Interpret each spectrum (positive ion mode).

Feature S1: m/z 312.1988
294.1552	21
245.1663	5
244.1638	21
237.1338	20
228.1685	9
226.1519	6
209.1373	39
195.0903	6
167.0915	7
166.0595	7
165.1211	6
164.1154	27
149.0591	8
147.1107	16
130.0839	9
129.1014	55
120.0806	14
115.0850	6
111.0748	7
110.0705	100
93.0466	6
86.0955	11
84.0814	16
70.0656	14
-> Low-mass fragments fit 110.0705 C5H8N3+, 86.0955 C5H12N+, 70.0656 C4H8N+. tR 193 s.

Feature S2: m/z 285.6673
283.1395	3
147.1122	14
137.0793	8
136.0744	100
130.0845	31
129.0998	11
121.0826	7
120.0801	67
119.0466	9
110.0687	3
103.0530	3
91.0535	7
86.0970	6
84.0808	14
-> Low-mass fragments fit 84.0808 C5H10N+. tR 201 s.

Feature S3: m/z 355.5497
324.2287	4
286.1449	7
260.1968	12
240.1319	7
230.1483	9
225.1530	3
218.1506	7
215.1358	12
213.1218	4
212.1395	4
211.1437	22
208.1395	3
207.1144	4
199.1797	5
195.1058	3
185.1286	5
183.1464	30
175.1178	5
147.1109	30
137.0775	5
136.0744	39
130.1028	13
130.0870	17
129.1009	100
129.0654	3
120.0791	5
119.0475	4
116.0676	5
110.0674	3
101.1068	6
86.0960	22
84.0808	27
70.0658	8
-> Low-mass fragments fit 101.1068 C5H13N2+, 86.0960 C5H12N+, 84.0808 C5H10N+. tR 192 s.

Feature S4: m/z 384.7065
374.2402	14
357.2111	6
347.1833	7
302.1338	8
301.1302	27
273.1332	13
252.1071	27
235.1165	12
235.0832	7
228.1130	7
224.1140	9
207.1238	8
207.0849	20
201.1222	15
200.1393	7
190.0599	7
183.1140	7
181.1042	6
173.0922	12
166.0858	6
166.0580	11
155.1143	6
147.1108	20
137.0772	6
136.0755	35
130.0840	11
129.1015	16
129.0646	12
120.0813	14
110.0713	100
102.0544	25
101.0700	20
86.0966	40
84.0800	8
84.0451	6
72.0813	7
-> Low-mass fragments fit 166.0858 C9H12NO2+, 136.0755 C8H10NO+, 129.0646 C5H9N2O2+, 102.0544 C4H8NO2+, 101.0700 C4H9N2O+, 86.0966 C5H12N+, 84.0800 C5H10N+. tR 199 s.

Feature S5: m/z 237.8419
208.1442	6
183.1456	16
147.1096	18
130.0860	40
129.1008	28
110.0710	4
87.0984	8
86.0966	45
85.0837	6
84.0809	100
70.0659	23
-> No confident match or formula. tR 193 s.

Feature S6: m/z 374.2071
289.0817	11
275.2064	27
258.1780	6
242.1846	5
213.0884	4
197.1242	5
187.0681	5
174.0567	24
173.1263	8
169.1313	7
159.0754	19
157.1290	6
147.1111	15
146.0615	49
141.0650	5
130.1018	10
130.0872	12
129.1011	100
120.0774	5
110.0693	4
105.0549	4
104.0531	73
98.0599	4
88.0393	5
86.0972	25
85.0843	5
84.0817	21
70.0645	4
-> Ion formula probably C20H28N3O4+. Another ion of the same compound would help confirm this. tR 192 s.

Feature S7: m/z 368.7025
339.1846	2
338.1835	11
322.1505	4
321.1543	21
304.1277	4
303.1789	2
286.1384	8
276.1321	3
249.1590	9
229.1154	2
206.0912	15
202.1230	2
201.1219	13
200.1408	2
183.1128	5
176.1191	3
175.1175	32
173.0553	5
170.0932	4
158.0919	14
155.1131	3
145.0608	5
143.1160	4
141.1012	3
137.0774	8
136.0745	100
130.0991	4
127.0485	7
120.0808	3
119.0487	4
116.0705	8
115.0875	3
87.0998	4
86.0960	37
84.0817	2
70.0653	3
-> Low-mass fragments fit 116.0705 C5H10NO2+, 86.0960 C5H12N+. tR 198 s.

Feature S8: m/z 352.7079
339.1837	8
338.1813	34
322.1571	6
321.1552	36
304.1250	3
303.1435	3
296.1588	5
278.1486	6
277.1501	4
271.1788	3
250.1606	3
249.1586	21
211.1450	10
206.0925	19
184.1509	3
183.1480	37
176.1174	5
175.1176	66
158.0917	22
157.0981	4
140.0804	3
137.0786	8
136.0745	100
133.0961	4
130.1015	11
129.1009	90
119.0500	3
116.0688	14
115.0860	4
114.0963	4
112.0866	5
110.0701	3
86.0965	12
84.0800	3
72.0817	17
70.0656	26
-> Low-mass fragments fit 86.0965 C5H12N+, 70.0656 C4H8N+. tR 199 s.

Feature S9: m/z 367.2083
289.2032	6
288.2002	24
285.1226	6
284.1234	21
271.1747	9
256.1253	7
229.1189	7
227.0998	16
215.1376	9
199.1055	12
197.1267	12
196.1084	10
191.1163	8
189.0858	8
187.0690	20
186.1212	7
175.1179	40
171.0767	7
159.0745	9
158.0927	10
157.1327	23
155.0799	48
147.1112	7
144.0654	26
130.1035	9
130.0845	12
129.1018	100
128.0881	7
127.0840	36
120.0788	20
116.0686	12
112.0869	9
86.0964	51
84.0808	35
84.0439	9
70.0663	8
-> Low-mass fragments fit 157.1327 C8H17N2O+, 147.1112 C6H15N2O2+, 144.0654 C6H10NO3+, 86.0964 C5H12N+, 84.0808 C5H10N+, 84.0439 C4H6NO+. Formula candidates: C16H27N6O4+ (91% of fragment height). tR 189 s.

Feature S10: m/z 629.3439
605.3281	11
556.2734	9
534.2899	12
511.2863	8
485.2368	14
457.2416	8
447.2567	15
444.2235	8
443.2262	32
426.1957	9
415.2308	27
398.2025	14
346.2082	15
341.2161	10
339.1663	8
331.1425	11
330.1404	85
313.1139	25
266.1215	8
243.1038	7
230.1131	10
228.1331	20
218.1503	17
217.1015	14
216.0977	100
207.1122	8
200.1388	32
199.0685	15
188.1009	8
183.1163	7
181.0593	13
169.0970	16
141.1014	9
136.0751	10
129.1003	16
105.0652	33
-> Low-mass fragments fit 136.0751 C8H10NO+, 105.0652 C3H9N2O2+. tR 201 s.

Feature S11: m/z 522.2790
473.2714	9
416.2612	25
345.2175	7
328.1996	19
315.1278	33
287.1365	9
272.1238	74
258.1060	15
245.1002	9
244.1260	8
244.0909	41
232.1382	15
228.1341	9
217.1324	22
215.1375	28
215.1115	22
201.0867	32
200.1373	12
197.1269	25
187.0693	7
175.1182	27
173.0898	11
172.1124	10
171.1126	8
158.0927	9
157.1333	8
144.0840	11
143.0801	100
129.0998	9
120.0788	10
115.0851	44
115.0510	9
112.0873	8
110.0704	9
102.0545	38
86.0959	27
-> Low-mass fragments fit 157.1333 C8H17N2O+, 143.0801 C6H11N2O2+, 115.0851 C5H11N2O+, 110.0704 C5H8N3+, 102.0545 C4H8NO2+, 86.0959 C5H12N+. tR 202 s.

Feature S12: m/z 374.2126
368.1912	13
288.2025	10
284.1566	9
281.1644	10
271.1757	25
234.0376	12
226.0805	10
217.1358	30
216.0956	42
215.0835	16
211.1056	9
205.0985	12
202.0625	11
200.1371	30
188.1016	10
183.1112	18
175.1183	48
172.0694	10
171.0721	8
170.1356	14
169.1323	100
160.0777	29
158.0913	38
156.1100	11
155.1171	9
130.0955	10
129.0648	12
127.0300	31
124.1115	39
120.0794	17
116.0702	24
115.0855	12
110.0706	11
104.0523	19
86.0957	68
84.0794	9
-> Low-mass fragments fit 158.0913 C6H12N3O2+, 155.1171 C8H15N2O+, 129.0648 C5H9N2O2+, 124.1115 C8H14N+, 116.0702 C5H10NO2+, 115.0855 C5H11N2O+, 110.0706 C5H8N3+, 86.0957 C5H12N+. tR 196 s.

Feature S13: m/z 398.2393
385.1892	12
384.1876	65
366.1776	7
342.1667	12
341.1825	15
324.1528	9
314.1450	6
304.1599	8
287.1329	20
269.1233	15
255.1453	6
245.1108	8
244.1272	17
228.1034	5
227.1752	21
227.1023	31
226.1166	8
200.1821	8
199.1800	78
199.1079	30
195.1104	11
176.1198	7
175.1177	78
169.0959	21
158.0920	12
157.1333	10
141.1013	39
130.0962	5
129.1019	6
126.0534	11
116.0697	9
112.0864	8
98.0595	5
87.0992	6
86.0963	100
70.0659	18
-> Low-mass fragments fit 157.1333 C8H17N2O+, 116.0697 C5H10NO2+, 98.0595 C5H8NO+, 86.0963 C5H12N+. tR 190 s.

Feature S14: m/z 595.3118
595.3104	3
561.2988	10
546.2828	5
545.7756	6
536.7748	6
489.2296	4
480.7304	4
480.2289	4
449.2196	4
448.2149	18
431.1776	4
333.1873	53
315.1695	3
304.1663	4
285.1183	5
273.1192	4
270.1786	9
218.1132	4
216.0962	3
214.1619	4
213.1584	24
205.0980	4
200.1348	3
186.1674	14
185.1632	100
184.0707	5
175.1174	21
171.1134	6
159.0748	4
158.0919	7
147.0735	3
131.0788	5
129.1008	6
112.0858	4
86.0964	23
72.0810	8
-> Low-mass fragments fit 86.0964 C5H12N+, 72.0810 C4H10N+. tR 193 s.

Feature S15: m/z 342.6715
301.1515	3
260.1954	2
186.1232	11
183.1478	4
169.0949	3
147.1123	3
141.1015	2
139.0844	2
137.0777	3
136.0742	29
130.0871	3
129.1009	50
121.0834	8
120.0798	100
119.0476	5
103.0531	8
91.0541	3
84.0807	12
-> Low-mass fragments fit 103.0531 C8H7+, 84.0807 C5H10N+. tR 194 s.

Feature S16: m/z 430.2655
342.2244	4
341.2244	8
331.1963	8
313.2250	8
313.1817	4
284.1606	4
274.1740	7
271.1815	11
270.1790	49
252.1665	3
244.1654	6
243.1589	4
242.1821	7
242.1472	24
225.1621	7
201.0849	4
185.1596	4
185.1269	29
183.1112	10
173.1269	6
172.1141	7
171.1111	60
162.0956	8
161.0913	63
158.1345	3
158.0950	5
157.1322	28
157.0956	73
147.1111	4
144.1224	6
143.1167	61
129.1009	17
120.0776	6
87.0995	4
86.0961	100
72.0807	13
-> Ion formula probably C19H36N5O6+. tR 189 s.
Fragment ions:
  72.0807: C4H10N+
  86.0961: C5H12N+
  143.1167: C7H15N2O+
  157.0956: C7H13N2O2+
  157.1322: C8H17N2O+
  158.0950: C11H12N+
  161.0913: C6H13N2O3+
  171.1111: C8H15N2O2+
  173.1269: C8H17N2O2+
  183.1112: C9H15N2O2+
  185.1269: C9H17N2O2+
  201.0849: C8H13N2O4+
  242.1472: C11H20N3O3+
  243.1589: C13H23O4+
  270.1790: C13H24N3O3+
  274.1740: C12H24N3O4+
  331.1963: C14H27N4O5+ (C5H9NO lost)

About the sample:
Source given for the study: food metagenome
Instrument: maXis
Method: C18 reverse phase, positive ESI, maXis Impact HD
Extract: ethanol-water
Material: food
Study: GFOP - Food - Plate1-26;28
MassIVE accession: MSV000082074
